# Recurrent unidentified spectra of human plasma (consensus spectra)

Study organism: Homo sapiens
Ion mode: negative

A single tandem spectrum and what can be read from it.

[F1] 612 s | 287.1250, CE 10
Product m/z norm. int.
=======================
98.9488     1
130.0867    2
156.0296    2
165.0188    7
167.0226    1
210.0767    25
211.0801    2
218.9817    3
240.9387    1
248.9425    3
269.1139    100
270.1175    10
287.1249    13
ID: Ion formula probably C12H19N2O6-.
Annotated peaks: 210.0767 C10H12NO4- loss of C2H7NO2 | 269.1139 C12H17N2O5- loss of H2O | 287.1249 C12H19N2O6- (precursor)
